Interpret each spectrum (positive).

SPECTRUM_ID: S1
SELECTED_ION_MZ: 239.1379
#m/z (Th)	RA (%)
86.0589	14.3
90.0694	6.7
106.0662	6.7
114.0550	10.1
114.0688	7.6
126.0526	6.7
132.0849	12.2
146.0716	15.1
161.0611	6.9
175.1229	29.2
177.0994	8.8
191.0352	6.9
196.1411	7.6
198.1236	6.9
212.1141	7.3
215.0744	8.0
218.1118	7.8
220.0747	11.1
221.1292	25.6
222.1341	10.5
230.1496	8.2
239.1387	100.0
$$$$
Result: Tentative composition C12H19N2O3+. This scan alone may not settle the call. Retention time: 132 s.

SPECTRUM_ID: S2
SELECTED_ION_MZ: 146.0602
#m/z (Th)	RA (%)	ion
118.0664	2.3
127.0407	0.8
128.0495	25.1	C9H6N+
129.0517	1.0
146.0598	100.0	C9H8NO+ (precursor)
$$$$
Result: Composition C9H8NO+; not identified further. Likely class: Isoquinolines and derivatives. This scan alone may not settle the call. Retention time: 141 s.

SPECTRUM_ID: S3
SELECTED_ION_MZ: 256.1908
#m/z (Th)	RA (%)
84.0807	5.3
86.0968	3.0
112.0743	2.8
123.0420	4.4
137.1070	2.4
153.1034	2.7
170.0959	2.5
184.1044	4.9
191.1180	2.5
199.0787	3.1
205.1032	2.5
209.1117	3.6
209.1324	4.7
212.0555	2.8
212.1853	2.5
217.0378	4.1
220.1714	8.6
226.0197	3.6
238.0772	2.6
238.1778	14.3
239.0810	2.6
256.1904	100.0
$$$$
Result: Composition C14H26NO3+; not identified further. This scan alone may not settle the call. Retention time: 130 s.

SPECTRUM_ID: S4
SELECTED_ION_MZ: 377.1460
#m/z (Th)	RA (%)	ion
84.0786	1.5
86.0953	1.9
116.0702	1.3
120.0808	2.5	C8H10N+
136.0744	1.5
172.0870	5.9	C10H10N3+
191.0658	1.4
198.0654	4.0	C11H8N3O+
200.0813	1.8	C11H10N3O+
216.0756	3.0	C11H10N3O2+
218.1339	1.3
243.0884	37.6	C12H11N4O2+
244.0955	3.5
263.1382	1.8	C14H19N2O3+
284.1006	1.5
288.1236	1.3
358.0887	1.3
359.1336	2.9	C17H19N4O5+
359.1782	1.3
375.1666	3.5
375.2021	2.1
377.1457	100.0	C17H21N4O6+ (precursor)
$$$$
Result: [M+H]+ of C17H20N4O6; best candidate, uncertain: Riboflavin, Cc1cc2nc3c(=O)[nH]c(=O)nc-3n(CC(O)C(O)C(O)CO)c2cc1C. Likely class: Pteridines and derivatives. Retention time: 139 s.
Possible structures for C17H20N4O6 [M+H]+ (probability): Riboflavin, Cc1cc2nc3c(=O)[nH]c(=O)nc-3n(CC(O)C(O)C(O)CO)c2cc1C: 0.67; Cc1cc2nc(-c3nnco3)c(=O)n(CC(O)C(O)C(O)CO)c2cc1C: 0.09; Cc1cc2nc3[nH]c(=O)n(CC(O)C(O)C(O)CO)c(=O)c3nc2cc1C: 0.08; Cc1cccc2c1nc1c(=O)n(C)c(=O)nc-1n2CC(O)C(O)C(O)CO: 0.04; something else: 0.12

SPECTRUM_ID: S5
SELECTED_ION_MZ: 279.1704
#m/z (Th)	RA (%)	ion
84.0446	7.3	C4H6NO+
86.0957	14.3	C5H12N+
90.0329	10.4	C6H4N+
112.1106	13.4
118.0850	7.3
123.0443	54.0	C7H7O2+
129.1378	19.3	C7H17N2+
130.0497	7.3	C5H8NO3+
132.0492	9.0
150.0715	14.7
155.1186	30.5	C8H15N2O+
156.1208	8.5
163.0755	7.0	C10H11O2+
165.0594	14.8
165.0913	19.7	C10H13O2+
167.1148	8.3
191.0702	100.0	C11H11O3+
192.0756	15.5
197.1255	17.2
212.1794	9.0
229.2033	29.2
234.0743	7.3
$$$$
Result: Ion C15H23N2O3+, likely [M+H]+ of C15H22N2O3; structure open. Retention time: 133 s.
Possible structures for C15H22N2O3 [M+H]+ (probability): tolycaine, CCN(CC)CC(=O)Nc1c(C)cccc1C(=O)OC: 0.08; N-(4-aminobutyl)-3-(3,4-dimethoxyphenyl)prop-2-enamide, COc1ccc(C=CC(=O)NCCCCN)cc1OC (in silico): 0.03; something else: 0.89

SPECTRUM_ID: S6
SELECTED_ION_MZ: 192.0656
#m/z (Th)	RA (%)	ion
128.0491	10.9	C9H6N+
132.0441	3.2
146.0600	100.0	C9H8NO+
147.0632	8.6
174.0551	28.4	C10H8NO2+
192.0657	27.3	C10H10NO3+ (precursor)
$$$$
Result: Likely (2-oxo-2,3-dihydro-1H-indol-3-yl)acetic acid, O=C(O)CC1C(O)=Nc2ccccc21 (C10H9NO3, [M+H]+). Likely class: Indoles and derivatives. Retention time: 141 s.
Possible structures for C10H9NO3 [M+H]+ (probability): (2-oxo-2,3-dihydro-1H-indol-3-yl)acetic acid, O=C(O)CC1C(O)=Nc2ccccc21: 0.78; 4-hydroxy-1,2-dihydroquinoline-2-carboxylic acid, O=C(O)C1C=C(O)c2ccccc2N1: 0.03; something else: 0.19

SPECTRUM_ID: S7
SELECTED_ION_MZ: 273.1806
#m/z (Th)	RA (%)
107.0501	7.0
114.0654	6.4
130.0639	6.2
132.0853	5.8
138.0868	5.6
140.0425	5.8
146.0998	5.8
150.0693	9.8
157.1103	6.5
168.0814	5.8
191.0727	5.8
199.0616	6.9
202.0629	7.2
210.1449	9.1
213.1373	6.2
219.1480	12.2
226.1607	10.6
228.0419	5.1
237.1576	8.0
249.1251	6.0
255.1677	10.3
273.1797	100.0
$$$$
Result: Tentative composition C13H25N2O4+. This spectrum alone may not be enough to confirm it. Retention time: 137 s.

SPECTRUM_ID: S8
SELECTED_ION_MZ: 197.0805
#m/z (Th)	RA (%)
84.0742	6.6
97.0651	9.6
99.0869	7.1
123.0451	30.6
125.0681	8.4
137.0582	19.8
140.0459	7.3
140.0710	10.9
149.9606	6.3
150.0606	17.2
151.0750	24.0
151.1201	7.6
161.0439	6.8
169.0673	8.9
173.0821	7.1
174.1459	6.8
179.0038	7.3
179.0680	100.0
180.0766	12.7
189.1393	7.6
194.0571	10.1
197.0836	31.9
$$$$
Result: Ion C10H13O4+, likely [M+H]+ of C10H12O4; structure open. Retention time: 135 s.

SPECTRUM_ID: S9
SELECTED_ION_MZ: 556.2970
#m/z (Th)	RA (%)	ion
116.0721	3.3
163.0752	3.5
167.0799	3.6
181.0955	4.1
191.0711	15.3
192.0746	3.9
209.0935	7.9
213.1237	100.0	C10H17N2O3+
214.1285	7.8
227.1007	8.4
245.1123	4.6	C10H17N2O5+
316.1864	3.1
326.1710	3.5
344.1833	13.7
345.1838	4.0
378.2386	3.2
393.2541	4.2
441.2291	3.6
553.2523	7.2
554.2146	5.0
554.2769	6.4
556.2962	10.4	C25H42N5O9+ (precursor)
$$$$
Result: Ion C25H42N5O9+, likely [M+H]+ of C25H41N5O9; structure open. This scan alone may not settle the call. Retention time: 132 s.

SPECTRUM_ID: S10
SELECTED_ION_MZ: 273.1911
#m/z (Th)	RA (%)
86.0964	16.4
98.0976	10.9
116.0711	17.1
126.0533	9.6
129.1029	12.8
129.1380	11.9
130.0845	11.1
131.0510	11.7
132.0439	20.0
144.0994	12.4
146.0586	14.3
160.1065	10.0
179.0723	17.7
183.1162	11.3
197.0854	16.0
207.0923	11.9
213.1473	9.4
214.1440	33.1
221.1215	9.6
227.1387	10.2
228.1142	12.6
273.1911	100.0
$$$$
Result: Tentative composition C12H25N4O3+. This scan alone may not settle the call. Retention time: 133 s.

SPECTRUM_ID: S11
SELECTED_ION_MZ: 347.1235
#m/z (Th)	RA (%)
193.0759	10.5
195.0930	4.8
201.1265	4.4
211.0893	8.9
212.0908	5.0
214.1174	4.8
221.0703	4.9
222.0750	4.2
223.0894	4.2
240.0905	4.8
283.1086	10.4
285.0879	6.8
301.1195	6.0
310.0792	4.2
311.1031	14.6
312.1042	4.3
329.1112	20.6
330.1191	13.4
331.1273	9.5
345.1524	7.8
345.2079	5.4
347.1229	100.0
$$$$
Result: Tentative composition C17H19N2O6+. Retention time: 132 s.

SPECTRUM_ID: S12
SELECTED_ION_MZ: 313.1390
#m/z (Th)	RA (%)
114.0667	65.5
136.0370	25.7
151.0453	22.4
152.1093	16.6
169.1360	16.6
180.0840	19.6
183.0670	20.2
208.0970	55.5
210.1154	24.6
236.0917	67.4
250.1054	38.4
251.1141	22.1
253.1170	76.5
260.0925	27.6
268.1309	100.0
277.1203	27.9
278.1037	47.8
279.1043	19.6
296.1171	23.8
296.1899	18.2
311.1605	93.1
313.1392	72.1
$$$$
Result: Tentative composition C14H21N2O6+. This scan alone may not settle the call. Retention time: 138 s.

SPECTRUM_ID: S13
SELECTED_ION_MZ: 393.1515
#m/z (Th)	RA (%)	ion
110.0719	3.5	C5H8N3+
116.0710	4.6	C5H10NO2+
156.0764	3.7	C6H10N3O2+
176.0548	3.3	C6H10NO5+
204.0859	4.7	C8H14NO5+
216.0888	76.1
217.0914	5.0
219.1069	4.1
225.0601	4.8
230.1049	7.5
240.0877	32.9	C12H10N5O+
246.0974	9.0
259.1191	3.7	C13H15N4O2+
268.0833	5.9	C13H10N5O2+
300.1097	51.0	C14H14N5O3+
301.1131	9.5
333.1325	4.0
361.1235	5.7
375.1424	8.2	C16H19N6O5+
376.1476	4.0
391.1896	9.6
393.1515	100.0	C16H21N6O6+ (precursor)
$$$$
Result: [M+H]+ of C16H20N6O6; best candidate, uncertain: COC(=O)NC(C(=O)OC)C(O)Cc1c(C)nc2n(C)c3nc[nH]c3c(=O)n12. Likely class: Carboxylic acids and derivatives. Retention time: 138 s.
Possible structures for C16H20N6O6 [M+H]+ (probability): COC(=O)NC(C(=O)OC)C(O)Cc1c(C)nc2n(C)c3nc[nH]c3c(=O)n12: 0.64; COC(=O)NC(CC(O)c1c(C)nc2n(C)c3nc[nH]c3c(=O)n12)C(=O)OC (in silico): 0.03; something else: 0.33

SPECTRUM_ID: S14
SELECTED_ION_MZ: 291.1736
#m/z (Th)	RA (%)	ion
84.0797	27.0	C5H10N+
86.0966	10.3	C5H12N+
120.0834	10.3	C5H14NS+
127.0742	6.0
130.1209	18.5
132.0843	89.2	C6H14NS+
143.1207	6.6
147.1154	6.3
157.0905	6.8
167.0769	7.0
170.0967	9.3
173.1069	7.0	C11H13N2+
198.1139	6.8
215.1396	9.8	C10H19N2O3+
217.1062	6.6
250.1258	6.4
272.0917	6.1
274.2010	10.0
281.1316	7.6
289.1163	12.0
289.1615	6.1
291.1732	100.0	C13H27N2O3S+ (precursor)
$$$$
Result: Ion C13H27N2O3S+, likely [M+H]+ of C13H26N2O3S; structure open. Likely class: Carboxylic acids and derivatives. Retention time: 135 s.
Possible structures for C13H26N2O3S [M+H]+ (probability): CCCCSCC(N)C(=O)NC(CC(C)C)C(=O)O: 0.12; something else: 0.88

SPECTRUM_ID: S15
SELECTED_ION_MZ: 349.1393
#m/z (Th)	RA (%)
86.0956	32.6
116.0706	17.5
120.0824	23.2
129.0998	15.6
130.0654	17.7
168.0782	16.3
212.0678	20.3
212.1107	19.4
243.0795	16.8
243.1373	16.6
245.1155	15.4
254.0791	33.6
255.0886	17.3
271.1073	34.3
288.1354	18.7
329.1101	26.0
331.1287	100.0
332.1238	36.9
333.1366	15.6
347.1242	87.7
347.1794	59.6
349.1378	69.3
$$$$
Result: Tentative composition C17H21N2O6+. This scan alone may not settle the call. Retention time: 136 s.

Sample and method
Organism: Mus musculus
Mass spectrometer: maXis
Preparation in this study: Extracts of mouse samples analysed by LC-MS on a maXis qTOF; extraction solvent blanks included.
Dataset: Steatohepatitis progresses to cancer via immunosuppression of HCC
Keywords: HCC, NAFLD, NASH
MassIVE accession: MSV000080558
